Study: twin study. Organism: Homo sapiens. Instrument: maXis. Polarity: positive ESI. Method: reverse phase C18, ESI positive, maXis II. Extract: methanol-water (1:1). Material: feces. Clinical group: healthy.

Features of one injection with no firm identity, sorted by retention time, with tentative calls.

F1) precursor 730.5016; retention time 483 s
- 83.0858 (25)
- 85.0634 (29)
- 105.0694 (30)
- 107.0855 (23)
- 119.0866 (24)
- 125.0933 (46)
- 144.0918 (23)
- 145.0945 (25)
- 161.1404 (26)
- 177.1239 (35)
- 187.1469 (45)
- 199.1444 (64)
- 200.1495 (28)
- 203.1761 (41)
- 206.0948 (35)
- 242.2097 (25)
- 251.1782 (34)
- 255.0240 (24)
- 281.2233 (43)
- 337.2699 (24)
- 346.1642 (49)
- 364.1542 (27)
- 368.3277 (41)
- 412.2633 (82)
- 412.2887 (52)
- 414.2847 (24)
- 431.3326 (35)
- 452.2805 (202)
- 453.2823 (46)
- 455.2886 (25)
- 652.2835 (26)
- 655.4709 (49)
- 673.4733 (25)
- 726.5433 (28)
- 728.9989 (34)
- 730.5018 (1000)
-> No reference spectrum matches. No confident formula. Precursor loses C2H5NO2 to 655.4709. Small ions: 161.1404 C6H17N4O+, 107.0855 C8H11+, 105.0694 C8H9+, 83.0858 C6H11+.

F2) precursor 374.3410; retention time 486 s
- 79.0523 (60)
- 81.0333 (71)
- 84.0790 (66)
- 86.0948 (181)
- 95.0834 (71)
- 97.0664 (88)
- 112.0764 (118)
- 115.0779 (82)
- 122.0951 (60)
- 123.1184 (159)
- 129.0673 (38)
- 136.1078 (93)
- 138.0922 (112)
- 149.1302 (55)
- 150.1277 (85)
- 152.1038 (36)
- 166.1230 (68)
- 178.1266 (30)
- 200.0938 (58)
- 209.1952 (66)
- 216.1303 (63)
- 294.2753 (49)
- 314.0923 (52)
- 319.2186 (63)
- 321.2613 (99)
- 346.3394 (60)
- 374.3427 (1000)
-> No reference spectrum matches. No confident formula. Small ions: 166.1230 C10H16NO+, 150.1277 C10H16N+, 112.0764 C6H10NO+, 81.0333 C5H5O+.

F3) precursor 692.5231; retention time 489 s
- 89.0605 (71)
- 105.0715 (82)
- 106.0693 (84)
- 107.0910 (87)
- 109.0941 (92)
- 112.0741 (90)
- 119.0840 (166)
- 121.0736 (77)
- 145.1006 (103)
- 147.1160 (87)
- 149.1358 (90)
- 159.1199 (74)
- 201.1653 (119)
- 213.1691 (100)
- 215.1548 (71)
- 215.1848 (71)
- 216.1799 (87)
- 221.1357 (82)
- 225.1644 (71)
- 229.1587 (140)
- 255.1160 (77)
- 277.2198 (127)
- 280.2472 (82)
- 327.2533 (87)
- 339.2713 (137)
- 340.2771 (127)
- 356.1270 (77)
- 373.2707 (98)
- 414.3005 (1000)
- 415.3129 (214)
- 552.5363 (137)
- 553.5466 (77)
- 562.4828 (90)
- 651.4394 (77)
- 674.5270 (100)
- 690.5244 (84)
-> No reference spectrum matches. No confident formula. Small ions: 145.1006 C11H13+.

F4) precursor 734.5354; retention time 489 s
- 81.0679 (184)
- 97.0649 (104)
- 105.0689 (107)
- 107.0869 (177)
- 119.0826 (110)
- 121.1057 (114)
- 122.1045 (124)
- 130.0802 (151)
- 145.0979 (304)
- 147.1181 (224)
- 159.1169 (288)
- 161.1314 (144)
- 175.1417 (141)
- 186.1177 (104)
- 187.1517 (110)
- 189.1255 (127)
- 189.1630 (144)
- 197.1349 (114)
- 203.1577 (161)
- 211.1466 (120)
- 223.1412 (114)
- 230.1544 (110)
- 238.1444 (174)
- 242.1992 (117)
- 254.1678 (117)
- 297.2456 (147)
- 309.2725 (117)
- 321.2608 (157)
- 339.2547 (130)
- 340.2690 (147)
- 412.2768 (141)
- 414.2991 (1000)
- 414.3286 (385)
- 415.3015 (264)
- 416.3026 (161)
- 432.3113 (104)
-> Best ion formula, uncertain: C46H72NO6+.

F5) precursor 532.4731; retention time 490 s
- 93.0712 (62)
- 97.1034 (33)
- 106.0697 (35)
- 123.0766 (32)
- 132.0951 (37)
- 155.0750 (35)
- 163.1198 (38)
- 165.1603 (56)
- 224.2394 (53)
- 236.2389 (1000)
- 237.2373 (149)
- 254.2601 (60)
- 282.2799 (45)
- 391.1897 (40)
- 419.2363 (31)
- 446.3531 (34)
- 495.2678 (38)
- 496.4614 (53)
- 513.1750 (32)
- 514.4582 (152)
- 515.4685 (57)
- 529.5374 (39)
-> Best ion formula, uncertain: C34H62NO3+.

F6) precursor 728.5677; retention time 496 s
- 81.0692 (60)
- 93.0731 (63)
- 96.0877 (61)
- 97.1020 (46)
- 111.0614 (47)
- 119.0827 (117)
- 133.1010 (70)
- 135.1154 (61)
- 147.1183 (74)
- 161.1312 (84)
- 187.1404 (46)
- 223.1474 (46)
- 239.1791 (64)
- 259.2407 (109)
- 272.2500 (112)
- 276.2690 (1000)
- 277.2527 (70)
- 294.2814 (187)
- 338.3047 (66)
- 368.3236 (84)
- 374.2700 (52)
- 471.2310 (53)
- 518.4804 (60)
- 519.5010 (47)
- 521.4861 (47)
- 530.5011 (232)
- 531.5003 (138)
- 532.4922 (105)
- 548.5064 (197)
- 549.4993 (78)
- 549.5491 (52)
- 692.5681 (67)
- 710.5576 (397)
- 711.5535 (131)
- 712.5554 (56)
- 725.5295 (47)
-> Likely formula C41H77NO9 ([M+H]+, ion C41H78NO9+). Class: Sphingolipids.
Annotated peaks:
- 81.0692: C6H9+
- 97.1020: C7H13+
- 133.1010: C10H13+
- 223.1474: C17H19+
- 239.1791: C18H23+
- 272.2500: C20H32+•
- 276.2690: C19H34N+
- 277.2527: C19H33O+
- 338.3047: C21H40NO2+
- 374.2700: C23H36NO3+
- 518.4804: C30H64NO5+
- 531.5003: C32H67O5+ (C9H11NO4 lost)
- 532.4922: C31H66NO5+ (C10H12O4 lost)
- 710.5576: C41H76NO8+ (H2O lost)

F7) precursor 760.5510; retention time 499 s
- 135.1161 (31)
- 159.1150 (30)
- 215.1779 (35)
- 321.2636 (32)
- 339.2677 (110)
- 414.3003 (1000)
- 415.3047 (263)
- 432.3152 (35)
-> [M+H]+ of C48H73NO6; a weak lead is CCC=CCC=CCC=CCC=CCC=CCC=CCCC(=O)OC1CCC2(C)C(CCC3C2CC(O)C2(C)C(C(C)CCC(=O)NCC(=O)O)CCC32)C1 or something close to it. Class: Steroids and steroid derivatives.
Candidates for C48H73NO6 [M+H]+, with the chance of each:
- CCC=CCC=CCC=CCC=CCC=CCC=CCCC(=O)OC1CCC2(C)C(CCC3C2CC(O)C2(C)C(C(C)CCC(=O)NCC(=O)O)CCC32)C1, p=58%
- other, p=42%
Annotated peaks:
- 339.2677: C24H35O+
- 414.3003: C26H40NO3+

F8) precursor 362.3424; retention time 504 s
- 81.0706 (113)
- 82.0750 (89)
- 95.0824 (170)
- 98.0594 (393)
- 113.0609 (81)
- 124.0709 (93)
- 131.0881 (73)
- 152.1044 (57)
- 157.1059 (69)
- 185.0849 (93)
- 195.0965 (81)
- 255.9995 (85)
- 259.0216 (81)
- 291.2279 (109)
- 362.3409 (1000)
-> Best ion formula, uncertain: C24H44NO+.

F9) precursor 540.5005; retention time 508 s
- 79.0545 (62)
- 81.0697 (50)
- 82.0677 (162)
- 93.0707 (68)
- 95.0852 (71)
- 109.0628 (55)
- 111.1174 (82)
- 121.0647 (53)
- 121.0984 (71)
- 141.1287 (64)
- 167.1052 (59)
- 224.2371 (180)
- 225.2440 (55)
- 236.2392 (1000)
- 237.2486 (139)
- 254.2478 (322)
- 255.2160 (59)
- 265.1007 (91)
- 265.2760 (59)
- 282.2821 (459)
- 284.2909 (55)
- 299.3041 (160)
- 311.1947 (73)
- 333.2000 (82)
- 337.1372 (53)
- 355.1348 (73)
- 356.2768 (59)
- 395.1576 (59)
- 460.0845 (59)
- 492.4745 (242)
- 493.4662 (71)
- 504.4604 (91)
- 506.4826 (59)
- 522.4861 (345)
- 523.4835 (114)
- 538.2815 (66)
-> Best ion formula, uncertain: C33H66NO4+.

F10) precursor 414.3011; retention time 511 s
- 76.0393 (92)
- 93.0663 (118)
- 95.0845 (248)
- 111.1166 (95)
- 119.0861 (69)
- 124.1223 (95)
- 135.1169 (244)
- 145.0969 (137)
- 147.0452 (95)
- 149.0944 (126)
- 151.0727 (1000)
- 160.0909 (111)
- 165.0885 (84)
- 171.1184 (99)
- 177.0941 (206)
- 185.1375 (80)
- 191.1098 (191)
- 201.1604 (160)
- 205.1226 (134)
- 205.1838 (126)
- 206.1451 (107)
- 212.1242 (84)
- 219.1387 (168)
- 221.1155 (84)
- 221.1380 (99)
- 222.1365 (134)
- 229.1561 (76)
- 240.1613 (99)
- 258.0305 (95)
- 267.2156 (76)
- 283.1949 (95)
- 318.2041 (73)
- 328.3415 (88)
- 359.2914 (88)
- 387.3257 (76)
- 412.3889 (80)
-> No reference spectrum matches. No confident formula. Small ions: 145.0969 C6H13N2O2+, 135.1169 C10H15+, 119.0861 C9H11+, 111.1166 C8H15+, 76.0393 C2H6NO2+.

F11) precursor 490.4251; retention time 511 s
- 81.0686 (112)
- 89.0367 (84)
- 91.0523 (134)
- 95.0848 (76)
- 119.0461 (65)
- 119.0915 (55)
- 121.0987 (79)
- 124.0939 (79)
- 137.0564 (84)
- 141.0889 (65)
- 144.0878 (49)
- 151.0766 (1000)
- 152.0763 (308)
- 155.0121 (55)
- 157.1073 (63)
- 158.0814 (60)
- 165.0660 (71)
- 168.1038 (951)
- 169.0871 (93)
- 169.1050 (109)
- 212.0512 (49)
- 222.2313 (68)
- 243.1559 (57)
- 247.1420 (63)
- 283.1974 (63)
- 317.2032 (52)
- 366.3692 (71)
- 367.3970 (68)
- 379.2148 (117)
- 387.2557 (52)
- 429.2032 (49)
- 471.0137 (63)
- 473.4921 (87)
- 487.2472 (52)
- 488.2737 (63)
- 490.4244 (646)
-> Ion formula C31H56NO3+; adduct and structure open.

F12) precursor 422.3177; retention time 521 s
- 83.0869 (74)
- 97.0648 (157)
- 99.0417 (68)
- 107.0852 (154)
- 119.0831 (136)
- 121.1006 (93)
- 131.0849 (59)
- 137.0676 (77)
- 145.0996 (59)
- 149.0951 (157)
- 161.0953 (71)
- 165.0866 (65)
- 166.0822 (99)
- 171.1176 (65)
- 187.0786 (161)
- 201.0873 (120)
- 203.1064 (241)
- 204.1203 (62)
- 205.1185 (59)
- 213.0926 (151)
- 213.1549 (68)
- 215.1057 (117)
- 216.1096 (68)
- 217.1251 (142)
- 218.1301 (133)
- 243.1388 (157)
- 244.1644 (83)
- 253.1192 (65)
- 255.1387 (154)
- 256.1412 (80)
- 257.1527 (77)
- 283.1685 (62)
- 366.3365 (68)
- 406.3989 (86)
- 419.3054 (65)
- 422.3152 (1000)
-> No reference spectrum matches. No confident formula. Small ions: 171.1176 C13H15+, 131.0849 C10H11+, 121.1006 C9H13+, 107.0852 C8H11+, 97.0648 C6H9O+.

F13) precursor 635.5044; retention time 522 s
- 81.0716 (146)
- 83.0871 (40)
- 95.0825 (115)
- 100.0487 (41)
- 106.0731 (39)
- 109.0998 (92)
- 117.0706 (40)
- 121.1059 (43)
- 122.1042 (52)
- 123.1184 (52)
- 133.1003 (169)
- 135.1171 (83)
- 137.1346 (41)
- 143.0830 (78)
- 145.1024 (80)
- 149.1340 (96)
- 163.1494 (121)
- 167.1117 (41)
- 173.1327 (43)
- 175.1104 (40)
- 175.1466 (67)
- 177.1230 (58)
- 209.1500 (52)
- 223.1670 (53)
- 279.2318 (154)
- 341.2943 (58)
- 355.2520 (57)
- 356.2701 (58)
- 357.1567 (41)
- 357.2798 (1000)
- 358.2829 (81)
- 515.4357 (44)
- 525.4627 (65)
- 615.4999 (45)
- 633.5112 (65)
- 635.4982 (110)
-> Best ion formula, uncertain: C42H67O4+.
Annotated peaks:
- 117.0706: C9H9+
- 133.1003: C10H13+
- 135.1171: C10H15+
- 173.1327: C13H17+
- 279.2318: C18H31O2+
- 357.2798: C24H37O2+
- 635.4982: C42H67O4+ precursor

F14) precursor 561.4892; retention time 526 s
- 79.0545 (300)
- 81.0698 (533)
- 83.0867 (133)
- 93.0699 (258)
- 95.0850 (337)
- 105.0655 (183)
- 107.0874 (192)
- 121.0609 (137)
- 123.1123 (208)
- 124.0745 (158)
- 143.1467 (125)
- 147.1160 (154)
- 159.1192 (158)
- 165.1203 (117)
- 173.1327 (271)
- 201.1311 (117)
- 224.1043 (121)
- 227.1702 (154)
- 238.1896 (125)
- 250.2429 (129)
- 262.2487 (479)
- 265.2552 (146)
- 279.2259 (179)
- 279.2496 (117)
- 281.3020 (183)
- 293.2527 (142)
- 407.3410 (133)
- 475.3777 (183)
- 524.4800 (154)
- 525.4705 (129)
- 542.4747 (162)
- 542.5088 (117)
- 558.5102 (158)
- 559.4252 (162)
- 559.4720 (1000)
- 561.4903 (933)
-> Best ion formula, uncertain: C36H65O4+.

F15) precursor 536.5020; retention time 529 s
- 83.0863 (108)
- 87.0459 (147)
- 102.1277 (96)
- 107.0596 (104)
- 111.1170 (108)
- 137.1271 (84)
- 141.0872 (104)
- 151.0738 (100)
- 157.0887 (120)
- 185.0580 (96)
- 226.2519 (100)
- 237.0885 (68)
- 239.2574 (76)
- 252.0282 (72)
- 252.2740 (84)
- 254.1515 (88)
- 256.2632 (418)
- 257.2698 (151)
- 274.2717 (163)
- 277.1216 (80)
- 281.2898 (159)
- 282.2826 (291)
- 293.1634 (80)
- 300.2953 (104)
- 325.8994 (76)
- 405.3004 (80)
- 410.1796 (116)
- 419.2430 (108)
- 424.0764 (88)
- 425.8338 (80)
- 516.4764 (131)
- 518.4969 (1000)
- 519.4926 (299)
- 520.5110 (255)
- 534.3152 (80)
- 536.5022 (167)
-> Best ion formula, uncertain: C34H66NO3+. This scan alone may not settle the call.
